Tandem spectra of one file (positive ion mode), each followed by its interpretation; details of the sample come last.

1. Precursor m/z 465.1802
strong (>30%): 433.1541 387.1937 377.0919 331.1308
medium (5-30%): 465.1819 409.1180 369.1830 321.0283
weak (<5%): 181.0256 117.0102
Neutral losses: CH4O to 433.1541, C4H8 to 409.1180. It comes off at 481 s.

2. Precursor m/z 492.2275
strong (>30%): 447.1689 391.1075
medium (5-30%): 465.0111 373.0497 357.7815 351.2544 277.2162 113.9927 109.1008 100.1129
Neutral losses: C2H7N to 447.1689. By mass alone: 109.1008 C8H13+, 100.1129 C6H14N+. It comes off at 494 s.

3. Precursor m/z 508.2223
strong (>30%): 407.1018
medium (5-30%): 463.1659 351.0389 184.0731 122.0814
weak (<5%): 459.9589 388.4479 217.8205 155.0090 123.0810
Formula candidates: C31H30N3O4+ (64% of fragment height). Neutral losses: C2H7N to 463.1659. By mass alone: 122.0814 C4H12NO3+. It comes off at 503 s.

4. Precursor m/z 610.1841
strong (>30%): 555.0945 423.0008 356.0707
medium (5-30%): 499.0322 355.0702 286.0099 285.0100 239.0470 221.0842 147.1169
Likely siloxane background ion. This scan alone may not settle the call. Estimated probability 0.93. It comes off at 507 s.

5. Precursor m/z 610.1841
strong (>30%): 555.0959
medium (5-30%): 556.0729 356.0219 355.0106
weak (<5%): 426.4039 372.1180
Likely siloxane background ion. This scan alone may not settle the call. Estimated probability 0.93. It comes off at 508 s.

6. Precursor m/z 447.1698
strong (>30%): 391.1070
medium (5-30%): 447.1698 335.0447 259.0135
Formula candidates: C29H23N2O3+ (88% of fragment height). Neutral losses: C4H8 to 391.1070. It comes off at 529 s.

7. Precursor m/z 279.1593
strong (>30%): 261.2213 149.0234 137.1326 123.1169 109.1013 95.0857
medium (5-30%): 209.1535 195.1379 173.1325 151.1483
C16H23O4+; most likely C16H22O4 as [M+H]+. No structure assigned. Estimated probability 0.94. It comes off at 544 s.
Ranked candidates for C16H22O4 [M+H]+: 30% Dibutyl phthalate, CCCCOC(=O)c1ccccc1C(=O)OCCCC; 10% Diisobutyl phthalate, CC(C)COC(=O)c1ccccc1C(=O)OCC(C)C; 4% MEHP, CCCCC(CC)COC(=O)c1ccccc1C(=O)O; 56% none of these
Fragment ions: m/z 209.1535 C13H21O2+ (C3H2O2 lost); m/z 195.1379 C12H19O2+ (C4H4O2 lost); m/z 173.1325 C13H17+ (C3H6O4 lost); m/z 151.1483 C11H19+ (C5H4O4 lost); m/z 149.0234 C8H5O3+ (C8H18O lost); m/z 137.1326 C10H17+ (C6H6O4 lost); m/z 123.1169 C9H15+ (C7H8O4 lost); m/z 109.1013 C8H13+ (C8H10O4 lost); m/z 95.0857 C7H11+ (C9H12O4 lost)

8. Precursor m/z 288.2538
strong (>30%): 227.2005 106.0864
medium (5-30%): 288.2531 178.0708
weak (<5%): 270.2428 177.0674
Likely Lauryl diethanolamide, CCCCCCCCCCCC(=O)N(CCO)CCO or a close isomer (C16H33NO3, [M+H]+). Class: Fatty Acyls. Estimated probability 0.83. It comes off at 575 s.
Ranked candidates for C16H33NO3 [M+H]+: 43% Lauryl diethanolamide, CCCCCCCCCCCC(=O)N(CCO)CCO; 57% none of these
Fragment ions: m/z 288.2531 C16H34NO3+ (precursor); m/z 270.2428 C16H32NO2+ (H2O lost); m/z 227.2005 C14H27O2+ (C2H7NO lost); m/z 106.0864 C4H12NO2+ (C12H22O lost)

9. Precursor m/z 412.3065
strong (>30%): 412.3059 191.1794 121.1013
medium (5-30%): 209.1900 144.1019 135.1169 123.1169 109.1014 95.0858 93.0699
A weak lead: CAR 16:2;O, C23H41NO5, [M+H]+. Estimated probability 0.53. It comes off at 592 s.
Fragment ions: m/z 412.3059 C23H42NO5+ (precursor); m/z 209.1900 C14H25O+; m/z 191.1794 C14H23+; m/z 144.1019 C7H14NO2+; m/z 135.1169 C10H15+; m/z 123.1169 C9H15+; m/z 121.1013 C9H13+; m/z 109.1014 C8H13+; m/z 95.0858 C7H11+; m/z 93.0699 C7H9+

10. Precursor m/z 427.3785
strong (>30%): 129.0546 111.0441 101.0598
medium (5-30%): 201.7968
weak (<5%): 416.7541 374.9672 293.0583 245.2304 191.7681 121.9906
C26H51O4+; most likely C26H50O4 as [M+H]+. No structure assigned. Estimated probability 0.98. It comes off at 601 s.
Ranked candidates for C26H50O4 [M+H]+: 21% bis(8-methylnonyl) hexanedioate, CC(C)CCCCCCCOC(=O)CCCCC(=O)OCCCCCCCC(C)C; 8% didecyl hexanedioate, CCCCCCCCCCOC(=O)CCCCC(=O)OCCCCCCCCCC; 3% bis(5-methyl-2-propan-2-ylhexyl) hexanedioate, CC(C)CCC(COC(=O)CCCCC(=O)OCC(CCC(C)C)C(C)C)C(C)C; 68% none of these
Fragment ions: m/z 129.0546 C6H9O3+; m/z 111.0441 C6H7O2+; m/z 101.0598 C5H9O2+

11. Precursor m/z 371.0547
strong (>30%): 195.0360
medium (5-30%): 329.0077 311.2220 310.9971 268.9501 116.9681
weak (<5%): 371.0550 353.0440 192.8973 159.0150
Likely metal adduct ion. Estimated probability 0.78. It comes off at 602 s.

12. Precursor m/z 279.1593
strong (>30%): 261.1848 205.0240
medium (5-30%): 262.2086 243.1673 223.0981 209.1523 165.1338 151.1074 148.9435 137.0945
The ion is C16H23O4+. This scan alone may not settle the call. Some main peaks are unassigned, so the spectrum may be mixed. It comes off at 609 s.

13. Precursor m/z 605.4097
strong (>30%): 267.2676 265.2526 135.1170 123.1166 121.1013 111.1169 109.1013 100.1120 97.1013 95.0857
Formula candidates: C41H53N2O2+ (84% of fragment height). If right, neutral C41H52N2O2, [M+H]+. Under C41H53N2O2+: fragment formulas: 267.2676 C18H35O+, 265.2526 C18H33O+, 135.1170 C10H15+, 123.1166 C9H15+, 121.1013 C9H13+, 111.1169 C8H15+, 109.1013 C8H13+, 100.1120 C6H14N+, 97.1013 C7H13+, 95.0857 C7H11+. It comes off at 639 s.

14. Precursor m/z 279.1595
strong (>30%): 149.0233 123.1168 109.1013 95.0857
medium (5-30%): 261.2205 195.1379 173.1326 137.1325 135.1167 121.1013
C16H23O4+; most likely C16H22O4 as [M+H]+. No structure assigned. Estimated probability 0.96. It comes off at 670 s.
Ranked candidates for C16H22O4 [M+H]+: 30% Dibutyl phthalate, CCCCOC(=O)c1ccccc1C(=O)OCCCC; 10% Diisobutyl phthalate, CC(C)COC(=O)c1ccccc1C(=O)OCC(C)C; 4% MEHP, CCCCC(CC)COC(=O)c1ccccc1C(=O)O; 56% none of these
Fragment ions: m/z 195.1379 C12H19O2+ (C4H4O2 lost); m/z 173.1326 C13H17+ (C3H6O4 lost); m/z 149.0233 C8H5O3+ (C8H18O lost); m/z 137.1325 C10H17+ (C6H6O4 lost); m/z 135.1167 C10H15+ (C6H8O4 lost); m/z 123.1168 C9H15+ (C7H8O4 lost); m/z 121.1013 C9H13+ (C7H10O4 lost); m/z 109.1013 C8H13+ (C8H10O4 lost); m/z 95.0857 C7H11+ (C9H12O4 lost)

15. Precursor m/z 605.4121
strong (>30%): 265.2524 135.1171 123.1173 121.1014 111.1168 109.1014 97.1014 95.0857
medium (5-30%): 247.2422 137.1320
By mass alone: 137.1320 C10H17+, 135.1171 C10H15+, 123.1173 C9H15+, 121.1014 C9H13+, 111.1168 C8H15+, 109.1014 C8H13+, 97.1014 C7H13+, 95.0857 C7H11+. It comes off at 704 s.

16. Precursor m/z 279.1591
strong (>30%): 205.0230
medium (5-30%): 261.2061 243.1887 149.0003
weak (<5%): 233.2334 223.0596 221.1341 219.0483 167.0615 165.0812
The ion is C16H23O4+. This scan alone may not settle the call. Some main peaks are unassigned, so the spectrum may be mixed. It comes off at 734 s.

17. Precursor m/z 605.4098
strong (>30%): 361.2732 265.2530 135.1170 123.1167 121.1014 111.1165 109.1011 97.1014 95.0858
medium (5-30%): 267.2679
By mass alone: 135.1170 C10H15+, 123.1167 C9H15+, 121.1014 C9H13+, 111.1165 C8H15+, 109.1011 C8H13+, 97.1014 C7H13+, 95.0858 C7H11+. It comes off at 768 s.

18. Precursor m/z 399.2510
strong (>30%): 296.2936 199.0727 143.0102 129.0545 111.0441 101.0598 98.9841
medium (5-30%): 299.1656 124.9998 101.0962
Likely Tri(butoxyethyl)phosphate, CCCCOCCOP(=O)(OCCOCCCC)OCCOCCCC or a close isomer (C18H39O7P, [M+H]+). Class: Organic phosphoric acids and derivatives. Estimated probability 0.84. It comes off at 780 s.
Ranked candidates for C18H39O7P [M+H]+: 42% Tri(butoxyethyl)phosphate, CCCCOCCOP(=O)(OCCOCCCC)OCCOCCCC; 58% none of these
Fragment ions: m/z 199.0727 C6H16O5P+; m/z 143.0102 C2H8O5P+; m/z 129.0545 C6H9O3+; m/z 124.9998 C2H6O4P+; m/z 111.0441 C6H7O2+; m/z 101.0962 C6H13O+; m/z 101.0598 C5H9O2+; m/z 98.9841 H4O4P+

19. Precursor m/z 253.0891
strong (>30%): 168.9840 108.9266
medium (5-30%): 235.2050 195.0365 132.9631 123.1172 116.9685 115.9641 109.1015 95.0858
By mass alone: 123.1172 C9H15+, 109.1015 C8H13+, 95.0858 C7H11+. It comes off at 786 s.

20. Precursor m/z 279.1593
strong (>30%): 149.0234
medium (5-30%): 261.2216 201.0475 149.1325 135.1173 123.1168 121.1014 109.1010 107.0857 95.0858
C16H23O4+; most likely C16H22O4 as [M+H]+. No structure assigned. Estimated probability 0.98. It comes off at 797 s.
Ranked candidates for C16H22O4 [M+H]+: 30% Dibutyl phthalate, CCCCOC(=O)c1ccccc1C(=O)OCCCC; 10% Diisobutyl phthalate, CC(C)COC(=O)c1ccccc1C(=O)OCC(C)C; 5% Octyl hydrogen phthalate, CCCCCCCCOC(=O)c1ccccc1C(=O)O; 4% Di-tert-butyl phthalate, CC(C)(C)OC(=O)c1ccccc1C(=O)OC(C)(C)C; 3% MEHP, CCCCC(CC)COC(=O)c1ccccc1C(=O)O; 48% none of these
Fragment ions: m/z 149.1325 C11H17+ (C5H6O4 lost); m/z 149.0234 C8H5O3+ (C8H18O lost); m/z 135.1173 C10H15+ (C6H8O4 lost); m/z 123.1168 C9H15+ (C7H8O4 lost); m/z 121.1014 C9H13+ (C7H10O4 lost); m/z 109.1010 C8H13+ (C8H10O4 lost); m/z 107.0857 C8H11+ (C8H12O4 lost); m/z 95.0858 C7H11+ (C9H12O4 lost)

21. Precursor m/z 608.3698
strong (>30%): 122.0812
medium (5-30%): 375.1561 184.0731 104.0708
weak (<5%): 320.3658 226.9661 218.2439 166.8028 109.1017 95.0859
By mass alone: 122.0812 C4H12NO3+, 104.0708 C4H10NO2+. It comes off at 844 s.

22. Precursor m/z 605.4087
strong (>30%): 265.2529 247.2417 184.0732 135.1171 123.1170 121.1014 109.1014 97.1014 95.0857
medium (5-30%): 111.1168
Formula candidates: C32H61O8S+ (84% of fragment height). If right, neutral C32H60O8S, [M+H]+. Under C32H61O8S+: fragment formulas: 265.2529 C18H33O+, 247.2417 C18H31+, 135.1171 C10H15+, 123.1170 C9H15+, 121.1014 C9H13+, 111.1168 C8H15+, 109.1014 C8H13+, 97.1014 C7H13+, 95.0857 C7H11+. It comes off at 848 s.

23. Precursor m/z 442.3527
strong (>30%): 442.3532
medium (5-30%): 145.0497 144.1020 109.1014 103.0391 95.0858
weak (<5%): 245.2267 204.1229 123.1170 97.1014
Ion formula probably C25H48NO5+. Estimated probability 0.59. It comes off at 866 s.
Fragment ions: m/z 442.3532 C25H48NO5+ (precursor); m/z 204.1229 C9H18NO4+; m/z 145.0497 C6H9O4+; m/z 144.1020 C7H14NO2+; m/z 123.1170 C9H15+; m/z 109.1014 C8H13+; m/z 103.0391 C4H7O3+; m/z 97.1014 C7H13+; m/z 95.0858 C7H11+

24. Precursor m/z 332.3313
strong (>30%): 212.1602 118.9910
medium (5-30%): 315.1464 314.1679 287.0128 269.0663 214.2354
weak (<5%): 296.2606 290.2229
The ion is C23H42N+. This scan alone may not settle the call. Some main peaks are unassigned, so the spectrum may be mixed. It comes off at 872 s.

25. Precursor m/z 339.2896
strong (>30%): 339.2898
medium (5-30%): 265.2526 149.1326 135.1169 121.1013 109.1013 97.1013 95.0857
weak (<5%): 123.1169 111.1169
C21H39O3+; most likely C21H40O4 as [M+H-H2O]+. No structure assigned. Estimated probability 0.84. It comes off at 877 s.
Fragment ions: m/z 339.2898 C21H39O3+ (precursor); m/z 265.2526 C18H33O+ (C3H6O2 lost); m/z 149.1326 C11H17+ (C10H22O3 lost); m/z 135.1169 C10H15+; m/z 123.1169 C9H15+; m/z 121.1013 C9H13+; m/z 111.1169 C8H15+; m/z 109.1013 C8H13+; m/z 97.1013 C7H13+; m/z 95.0857 C7H11+

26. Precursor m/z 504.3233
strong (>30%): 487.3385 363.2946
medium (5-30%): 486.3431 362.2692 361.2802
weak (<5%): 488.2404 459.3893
Ion formula probably C29H47NO4P+. Another ion of the same compound would help confirm this. Some main peaks are unassigned, so the spectrum may be mixed. It comes off at 881 s.

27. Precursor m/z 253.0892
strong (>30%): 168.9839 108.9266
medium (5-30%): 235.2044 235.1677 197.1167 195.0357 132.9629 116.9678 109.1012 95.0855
By mass alone: 109.1012 C8H13+, 95.0855 C7H11+. It comes off at 899 s.

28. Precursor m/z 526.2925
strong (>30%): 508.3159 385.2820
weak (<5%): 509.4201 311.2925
The ion is C27H45NO7P+. This scan alone may not settle the call. Some main peaks are unassigned, so the spectrum may be mixed. It comes off at 905 s.

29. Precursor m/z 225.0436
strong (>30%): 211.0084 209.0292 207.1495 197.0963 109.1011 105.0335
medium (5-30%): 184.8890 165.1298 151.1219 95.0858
Unassigned. It comes off at 915 s.

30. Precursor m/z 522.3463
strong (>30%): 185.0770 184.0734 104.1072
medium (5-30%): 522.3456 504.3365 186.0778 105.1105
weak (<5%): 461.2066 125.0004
Probably LPC 18:2, C26H50NO7P, as [M+H]+. What was isolated is the M+2 isotope of that ion. Estimated probability 0.74. It comes off at 925 s.

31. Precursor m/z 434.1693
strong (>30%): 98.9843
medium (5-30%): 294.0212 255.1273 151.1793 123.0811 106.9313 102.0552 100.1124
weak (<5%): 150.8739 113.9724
By mass alone: 123.0811 C8H11O+, 102.0552 C4H8NO2+, 100.1124 C6H14N+. It comes off at 933 s.

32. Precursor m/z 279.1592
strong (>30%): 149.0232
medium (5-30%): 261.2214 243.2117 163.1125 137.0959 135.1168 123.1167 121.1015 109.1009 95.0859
C16H23O4+; most likely C16H22O4 as [M+H]+. No structure assigned. Class: Benzene and substituted derivatives. Estimated probability 0.96. It comes off at 941 s.
Ranked candidates for C16H22O4 [M+H]+: 20% Dibutyl phthalate, CCCCOC(=O)c1ccccc1C(=O)OCCCC; 11% Diisobutyl phthalate, CC(C)COC(=O)c1ccccc1C(=O)OCC(C)C; 6% MEHP, CCCCC(CC)COC(=O)c1ccccc1C(=O)O; 4% Octyl hydrogen phthalate, CCCCCCCCOC(=O)c1ccccc1C(=O)O; 59% none of these
Fragment ions: m/z 163.1125 C11H15O+ (C5H8O3 lost); m/z 149.0232 C8H5O3+ (C8H18O lost); m/z 137.0959 C9H13O+ (C7H10O3 lost); m/z 135.1168 C10H15+ (C6H8O4 lost); m/z 123.1167 C9H15+ (C7H8O4 lost); m/z 121.1015 C9H13+ (C7H10O4 lost); m/z 109.1009 C8H13+ (C8H10O4 lost); m/z 95.0859 C7H11+ (C9H12O4 lost)

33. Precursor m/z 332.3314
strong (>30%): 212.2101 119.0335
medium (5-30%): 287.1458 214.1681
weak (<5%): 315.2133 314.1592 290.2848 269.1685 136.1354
The ion is C23H42N+. This scan alone may not settle the call. Some main peaks are unassigned, so the spectrum may be mixed. It comes off at 947 s.

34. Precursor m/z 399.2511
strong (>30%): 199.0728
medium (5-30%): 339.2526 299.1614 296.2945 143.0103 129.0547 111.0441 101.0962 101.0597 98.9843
Likely Tri(butoxyethyl)phosphate, CCCCOCCOP(=O)(OCCOCCCC)OCCOCCCC or a close isomer (C18H39O7P, [M+H]+). Estimated probability 0.88. It comes off at 952 s.
Ranked candidates for C18H39O7P [M+H]+: 44% Tri(butoxyethyl)phosphate, CCCCOCCOP(=O)(OCCOCCCC)OCCOCCCC; 56% none of these
Fragment ions: m/z 299.1614 C12H28O6P+ (C6H12O lost); m/z 199.0728 C6H16O5P+; m/z 143.0103 C2H8O5P+; m/z 129.0547 C6H9O3+; m/z 111.0441 C6H7O2+; m/z 101.0962 C6H13O+; m/z 101.0597 C5H9O2+; m/z 98.9843 H4O4P+

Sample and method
Sample origin: Mus musculus
MS platform: LTQ Orbitrap Velos Pro
Sample metadata: time: 1 days; method: lipidomics LC-MS/MS positive mode, LTQ Orbitrap Velos Pro; material: lung
Study: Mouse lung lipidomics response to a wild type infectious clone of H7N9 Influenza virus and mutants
Tags: omics, lipidomics, H7N9
Accession: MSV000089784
